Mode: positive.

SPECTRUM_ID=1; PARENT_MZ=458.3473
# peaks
315.180=999 <C16H27O6+>|103.039=728 <C4H7O3+>|57.071=721 <C4H9+>|121.065=619 <C8H9O+>|
458.349=567 <C25H48NO6+ precursor>|423.274=422|427.306=416 <C24H43O6+ (loss of CH5N)>|89.060=396|
87.045=327 <C4H7O2+>|233.190=262 <C16H25O+>
Interpretation: Ion C25H48NO6+, likely [M+NH4]+ of C25H44O6; structure open. (p = 0.75). Collision energy 27.5.

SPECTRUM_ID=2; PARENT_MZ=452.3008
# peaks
89.060=999|137.060=462 <C8H9O2+>|239.150=381 <C10H23O6+>|337.274=379 <C21H37O3+>|
67.055=376 <C5H7+>|57.071=341 <C4H9+>|81.071=341 <C6H9+>|133.086=318|
71.086=307 <C5H11+>|155.071=290 <C8H11O3+>
Interpretation: Ion formula probably C25H42NO6+. (p = 0.81). Collision energy 27.5.

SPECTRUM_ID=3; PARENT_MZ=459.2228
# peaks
211.169=999 <C13H23O2+>|109.102=910 <C8H13+>|135.117=763 <C10H15+>|193.159=476 <C13H21O+>|
175.148=361 <C13H19+>|95.086=278 <C7H11+>|119.086=267 <C9H11+>|133.101=180 <C10H13+>|
107.086=171 <C8H11+>|81.071=163 <C6H9+>
Interpretation: Tentatively CC1=CC(=O)CC(C)(C)C1CCC(C)OC1OC(COC(=O)CC(=O)O)C(O)C(O)C1O or a related isomer (C22H34O10, [M+H]+). Class: Fatty Acyls. (p = 0.68). Collision energy 27.5.
Ranked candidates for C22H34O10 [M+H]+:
  CC1=CC(=O)CC(C)(C)C1CCC(C)OC1OC(COC(=O)CC(=O)O)C(O)C(O)C1O, p=68%
  something else, p=32%

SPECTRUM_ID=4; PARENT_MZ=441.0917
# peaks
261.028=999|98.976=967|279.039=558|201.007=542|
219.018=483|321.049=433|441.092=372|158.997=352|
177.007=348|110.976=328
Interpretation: Reads as metal adduct ion. (p = 0.61). Collision energy 27.5.

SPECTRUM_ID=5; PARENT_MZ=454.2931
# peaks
339.289=999|155.010=518 <C3H8O5P+>|98.985=355 <H4O4P+>|69.071=345 <C5H9+>|
95.086=276 <C7H11+>|81.071=268 <C6H9+>|55.055=231 <C4H7+>|83.086=214 <C6H11+>|
67.055=205 <C5H7+>|265.251=185
Interpretation: Composition C21H45NO7P+; not identified further. Class: Glycerophospholipids. (p = 1.00). Collision energy 27.5.

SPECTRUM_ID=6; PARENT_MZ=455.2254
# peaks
455.225=999 <C21H36NaO9+ precursor>|293.172=24 <C15H26NaO4+>|139.039=22 <C7H7O3+>|411.236=16 <C20H36NaO7+ (loss of CO2)>|
187.079=11|175.075=10 <C11H11O2+>|319.121=8|323.205=8|
81.071=7 <C6H9+>|127.058=6
Interpretation: Ion formula probably C21H36NaO9+. (p = 0.57). Collision energy 27.5.

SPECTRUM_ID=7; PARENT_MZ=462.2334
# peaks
265.143=999 <C15H21O4+>|139.039=763 <C7H7O3+>|283.154=376 <C15H23O5+>|123.044=219 <C7H7O2+>|
111.044=158 <C6H7O2+>|85.029=143 <C4H5O2+>|165.055=140 <C9H9O3+>|149.060=108 <C9H9O2+>|
179.070=100 <C10H11O3+>|179.107=97 <C11H15O2+>
Interpretation: Ion C21H36NO10+, likely [M+NH4]+ of C21H32O10; structure open. (p = 0.80). Collision energy 27.5.

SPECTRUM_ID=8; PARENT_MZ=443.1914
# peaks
195.138=999 <C12H19O2+>|125.060=434 <C7H9O2+>|85.029=344 <C4H5O2+>|127.039=254 <C6H7O3+>|
219.138=209 <C14H19O2+>|237.148=161 <C14H21O3+>|87.008=159 <C3H3O3+>|81.034=146 <C5H5O+>|
109.029=141 <C6H5O2+>|97.029=134 <C5H5O2+>
Interpretation: Ion C21H31O10+, likely [M+H]+ of C21H30O10; structure open. (p = 0.78). Collision energy 27.5.

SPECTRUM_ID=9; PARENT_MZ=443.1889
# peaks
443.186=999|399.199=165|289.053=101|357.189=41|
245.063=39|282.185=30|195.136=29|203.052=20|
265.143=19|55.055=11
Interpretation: Precursor loses CO2 to 399.199, C3H2O3 to 357.189. No formula scored well. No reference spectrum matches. Collision energy 27.5.

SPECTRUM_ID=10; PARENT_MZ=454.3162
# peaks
313.273=999 <C19H37O3+>|57.071=266 <C4H9+>|62.061=253 <C2H8NO+>|71.086=170 <C5H11+>|
167.071=137 <C9H11O3+>|282.280=103 <C18H36NO+>|314.277=100|95.086=99 <C7H11+>|
83.086=90 <C6H11+>|349.239=86
Interpretation: Ion formula probably C25H44NO6+. (p = 0.81). Collision energy 27.5.

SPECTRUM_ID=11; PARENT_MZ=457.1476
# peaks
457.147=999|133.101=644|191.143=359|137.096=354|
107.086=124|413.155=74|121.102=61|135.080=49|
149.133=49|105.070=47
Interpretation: Low-mass fragments fit 149.133 C11H17+, 137.096 C9H13O+, 135.080 C9H11O+, 133.101 C10H13+, 121.102 C9H13+, 107.086 C8H11+, 105.070 C8H9+. Candidate ion formulas, none certain: C22H26NaO9+ (score 0.08, explains 82%). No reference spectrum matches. Collision energy 27.5.

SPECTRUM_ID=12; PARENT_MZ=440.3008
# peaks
181.086=999 <C10H13O3+>|167.070=659 <C9H11O3+>|363.253=502 <C22H35O4+ (loss of C2H7NO2)>|349.237=269 <C21H33O4+ (loss of C3H9NO2)>|
153.091=212 <C9H13O2+>|121.065=197 <C8H9O+>|71.086=158 <C5H11+>|99.081=142 <C6H11O+>|
152.047=133 <C8H8O3+•>|81.070=130 <C6H9+>
Interpretation: Ion C24H42NO6+, likely [M+NH4]+ of C24H38O6; structure open. (p = 0.85). Collision energy 27.5.

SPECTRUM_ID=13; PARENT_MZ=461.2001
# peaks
461.199=999 <C19H34NaO11+ precursor>|417.210=611 <C18H34NaO9+ (loss of CO2)>|375.199=216 <C16H32NaO8+ (loss of C3H2O3)>|213.146=108 <C10H22NaO3+>|
241.141=70 <C11H22NaO4+>|357.188=28 <C16H30NaO7+>|418.212=27|281.175=19|
81.071=15|107.086=15
Interpretation: Ion formula probably C19H34NaO11+. (p = 0.67). Collision energy 27.5.

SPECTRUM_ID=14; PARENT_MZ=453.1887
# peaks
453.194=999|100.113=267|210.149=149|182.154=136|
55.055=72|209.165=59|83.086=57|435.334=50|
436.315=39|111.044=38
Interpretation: Low-mass fragments fit 111.044 C6H7O2+, 100.113 C6H14N+, 83.086 C6H11+. No formula scored well. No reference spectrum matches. Collision energy 27.5.

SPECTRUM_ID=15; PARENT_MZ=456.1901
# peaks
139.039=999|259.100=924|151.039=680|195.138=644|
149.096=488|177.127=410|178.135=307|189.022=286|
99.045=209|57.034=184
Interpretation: Low-mass fragments fit 149.096 C10H13O+, 139.039 C7H7O3+, 99.045 C5H7O2+. Candidate ion formulas, none certain: C18H34NO10S+ (score 0.30, explains 82%). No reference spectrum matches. Collision energy 27.5.

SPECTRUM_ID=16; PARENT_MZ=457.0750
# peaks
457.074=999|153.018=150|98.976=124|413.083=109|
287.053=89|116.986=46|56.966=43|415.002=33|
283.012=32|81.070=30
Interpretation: No formula scored well. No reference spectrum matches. Collision energy 27.5.

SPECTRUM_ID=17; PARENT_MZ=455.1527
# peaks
455.153=999 <C19H28NaO11+ precursor>|153.018=20 <C7H5O4+>|293.100=10 <C13H18NaO6+>|95.086=6 <C7H11+>
Interpretation: Ion formula probably C19H28NaO11+. (p = 0.61). Collision energy 27.5.
Ranked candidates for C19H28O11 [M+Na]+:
  CCOC1C=C(CO)C2C(OC3OC(CO)C(O)C(O)C3O)OC=C(C(=O)OC)C12, p=15%
  COC(=O)C1=COC(OC2OC(CO)C(O)C(O)C2O)C2C(COC(C)=O)CCC12, p=3%
  something else, p=82%

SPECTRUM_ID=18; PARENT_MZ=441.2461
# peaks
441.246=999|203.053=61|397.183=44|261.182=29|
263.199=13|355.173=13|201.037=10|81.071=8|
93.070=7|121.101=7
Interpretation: Precursor loses C6H12O6 to 261.182. Low-mass fragments fit 121.101 C9H13+, 93.070 C7H9+. Candidate ion formulas, none certain: C21H38NaO8+ (score 0.45, explains 89%). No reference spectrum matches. Collision energy 27.5.

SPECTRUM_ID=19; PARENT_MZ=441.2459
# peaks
441.246=999 <C21H38NaO8+ precursor>|203.053=36 <C6H12NaO6+>|85.029=22 <C4H5O2+>|69.034=16 <C4H5O+>|
97.029=12 <C5H5O2+>|69.071=11 <C5H9+>|115.039=11 <C5H7O3+>|261.183=10 <C15H26NaO2+>|
300.196=10|397.243=10
Interpretation: Ion formula probably C21H38NaO8+. (p = 0.81). Collision energy 27.5.

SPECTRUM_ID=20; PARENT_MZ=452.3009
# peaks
167.070=999 <C9H11O3+>|333.242=519 <C21H33O3+>|139.075=244 <C8H11O2+>|207.101=214 <C12H15O3+>|
183.065=171 <C9H11O4+>|301.216=111 <C20H29O2+>|225.076=109 <C11H13O5+>|152.047=72|
175.075=71 <C11H11O2+>|315.232=67 <C21H31O2+>
Interpretation: Ion formula probably C25H42NO6+. (p = 0.84). Collision energy 27.5.

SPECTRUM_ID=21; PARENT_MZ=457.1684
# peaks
457.167=999 <C19H30NaO11+ precursor>|413.178=113 <C18H30NaO9+ (loss of CO2)>|281.136=57 <C13H22NaO5+>|153.018=54 <C7H5O4+>|
371.167=45 <C16H28NaO8+ (loss of C3H2O3)>|139.039=39 <C7H7O3+>|439.154=38|287.054=27|
209.115=24 <C10H18NaO3+>|151.039=17 <C8H7O3+>
Interpretation: Ion formula probably C19H30NaO11+. (p = 0.81). Collision energy 27.5.

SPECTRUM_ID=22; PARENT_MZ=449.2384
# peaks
449.238=999 <C21H37O10+ precursor>|139.075=154 <C8H11O2+>|85.029=153 <C4H5O2+>|251.164=92 <C15H23O3+>|
83.050=91 <C5H7O+>|69.034=89 <C4H5O+>|99.045=87 <C5H7O2+>|109.065=83 <C7H9O+>|
97.065=75 <C6H9O+>|109.102=68 <C8H13+>
Interpretation: Ion formula probably C21H37O10+. (p = 0.84). Collision energy 27.5.

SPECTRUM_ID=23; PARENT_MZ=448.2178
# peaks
121.029=999 <C7H5O2+>|143.070=470 <C7H11O3+>|233.117=361 <C14H17O3+>|145.101=354 <C11H13+>|
215.107=293 <C14H15O2+>|125.060=292 <C7H9O2+>|163.112=289 <C11H15O+>|205.122=270 <C13H17O2+>|
303.050=266|251.128=260 <C14H19O4+>
Interpretation: Ion C20H34NO10+, likely [M+NH4]+ of C20H30O10; structure open. (p = 0.74). Collision energy 27.5.

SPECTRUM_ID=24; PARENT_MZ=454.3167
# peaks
167.070=999 <C9H11O3+>|335.258=692 <C21H35O3+>|139.076=205 <C8H11O2+>|437.338=41|
107.137=37|121.065=37|152.047=34|95.086=33|
53.920=30|163.075=30
Interpretation: Ion formula probably C25H44NO6+. (p = 0.81). Collision energy 27.5.

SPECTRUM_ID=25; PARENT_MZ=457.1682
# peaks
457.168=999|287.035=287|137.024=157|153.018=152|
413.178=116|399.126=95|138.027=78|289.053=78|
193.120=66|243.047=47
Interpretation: Precursor loses CO2 to 413.178. No formula scored well. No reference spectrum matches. Collision energy 27.5.

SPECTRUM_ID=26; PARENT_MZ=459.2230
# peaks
211.169=999 <C13H23O2+>|137.096=235 <C9H13O+>|109.102=221 <C8H13+>|193.159=211 <C13H21O+>|
175.148=205 <C13H19+>|135.117=135 <C10H15+>|119.086=117 <C9H11+>|133.101=109 <C10H13+>|
95.086=107 <C7H11+>|123.081=103 <C8H11O+>
Interpretation: Tentatively CC1=CC(=O)CC(C)(C)C1CCC(C)OC1OC(COC(=O)CC(=O)O)C(O)C(O)C1O or a related isomer (C22H34O10, [M+H]+). Class: Fatty Acyls. (p = 0.67). Collision energy 27.5.
Ranked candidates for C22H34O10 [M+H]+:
  CC1=CC(=O)CC(C)(C)C1CCC(C)OC1OC(COC(=O)CC(=O)O)C(O)C(O)C1O, p=67%
  something else, p=33%

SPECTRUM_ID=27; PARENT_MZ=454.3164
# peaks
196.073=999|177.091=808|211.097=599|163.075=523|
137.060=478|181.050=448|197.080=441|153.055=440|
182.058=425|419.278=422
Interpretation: Low-mass fragments fit 153.055 C8H9O3+, 137.060 C8H9O2+. No formula scored well. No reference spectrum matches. Collision energy 27.5.

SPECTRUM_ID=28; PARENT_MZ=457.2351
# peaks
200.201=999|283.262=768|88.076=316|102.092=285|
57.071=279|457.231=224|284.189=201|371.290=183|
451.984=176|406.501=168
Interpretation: Low-mass fragments fit 102.092 C5H12NO+. No formula scored well. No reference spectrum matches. Collision energy 27.5.

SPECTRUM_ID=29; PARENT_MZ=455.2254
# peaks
455.225=999 <C21H36NaO9+ precursor>|275.162=15 <C15H24NaO3+>|203.053=6 <C6H12NaO6+>|85.029=5 <C4H5O2+>|
207.064=5 <C11H11O4+>|249.112=5 <C14H17O4+>|293.172=5 <C15H26NaO4+>
Interpretation: Ion C21H36NaO9+, likely [M+Na]+ of C21H36O9; structure open. (p = 0.81). Collision energy 27.5.
Ranked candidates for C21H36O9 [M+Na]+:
  C=C(C)C1(O)CC2C(C)(CCC(O)C2(C)OC2OC(CO)C(O)C(O)C2O)CC1O, p=8%
  CC1(C)CCC(OC2OC(CO)C(O)C(O)C2O)C2(C)C1C(=O)CC(C)(O)C2CO, p=4%
  OCC1OC(OC2CC3CCCCC3OC2C2CCC(O)C(O)C2)C(O)C(O)C1O, p=4%
  something else, p=84%

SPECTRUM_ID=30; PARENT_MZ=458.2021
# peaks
137.060=999 <C8H9O2+>|261.112=292 <C15H17O4+>|279.123=200 <C15H19O5+>|215.107=165 <C14H15O2+>|
139.039=157 <C7H7O3+>|243.102=155 <C15H15O3+>|225.091=103 <C15H13O2+>|69.071=81 <C5H9+>|
151.039=72 <C8H7O3+>|140.042=67
Interpretation: Ion C21H32NO10+, likely [M+NH4]+ of C21H28O10; structure open. (p = 0.82). Collision energy 27.5.

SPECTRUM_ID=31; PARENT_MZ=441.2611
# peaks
399.250=999 <C23H36NaO4+ (loss of C2H2O)>|441.261=156 <C25H38NaO5+ precursor>|400.254=72
Interpretation: Ion C25H38NaO5+, likely [M+Na]+ of C25H38O5; structure open. (p = 0.76). Collision energy 27.5.
Ranked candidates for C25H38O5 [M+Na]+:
  Simvastatin, CCC(C)(C)C(=O)OC1CC(C)C=C2C=CC(C)C(CCC3CC(O)CC(=O)O3)C21, p=23%
  something else, p=77%

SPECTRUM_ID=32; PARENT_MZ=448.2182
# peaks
85.029=999 <C4H5O2+>|71.050=706 <C4H7O+>|129.055=447 <C6H9O3+>|147.065=279 <C6H11O4+>|
57.034=91 <C3H5O+>|83.050=88 <C5H7O+>|164.092=79 <C6H14NO4+>|145.050=65 <C6H9O4+>|
127.039=59 <C6H7O3+>|75.045=41 <C3H7O2+>
Interpretation: Tentatively CC1OC(OC2C(O)C(CO)OC(OCCc3ccccc3)C2O)C(O)C(O)C1O or a related isomer (C20H30O10, [M+NH4]+). Class: Organooxygen compounds. (p = 0.52). Collision energy 27.5.
Ranked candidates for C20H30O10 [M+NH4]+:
  2-Phenylethyl D-rutinoside, CC1OC(OCC2OC(OCCc3ccccc3)C(O)C(O)C2O)C(O)C(O)C1O, p=30%
  CC1OC(OC2C(O)C(CO)OC(OCCc3ccccc3)C2O)C(O)C(O)C1O, p=5%
  CC1OC(OC2C(OCCc3ccccc3)OC(CO)C(O)C2O)C(O)C(O)C1O, p=4%
  something else, p=61%

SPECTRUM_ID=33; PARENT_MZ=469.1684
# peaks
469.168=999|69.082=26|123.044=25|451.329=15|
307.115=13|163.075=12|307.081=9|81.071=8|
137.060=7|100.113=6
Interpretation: Precursor loses C6H10O5 to 307.115. Low-mass fragments fit 137.060 C8H9O2+, 123.044 C7H7O2+, 100.113 C6H14N+. No formula scored well. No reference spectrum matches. Collision energy 27.5.

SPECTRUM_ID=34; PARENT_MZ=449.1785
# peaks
449.178=999 <C21H30NaO9+ precursor>|303.050=38|434.155=28 <C20H27NaO9+•>|339.142=25 <C15H24NaO7+>|
85.029=22 <C4H5O2+>|389.158=15 <C19H26NaO7+ (loss of C2H4O2)>|287.125=14 <C15H20NaO4+>|71.050=13 <C4H7O+>|
81.071=11 <C6H9+>|91.055=11 <C7H7+>
Interpretation: Ion formula probably C21H30NaO9+. (p = 0.84). Collision energy 27.5.

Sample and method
Study organism: Ardisia japonica
Acquired on: Q Exactive
Data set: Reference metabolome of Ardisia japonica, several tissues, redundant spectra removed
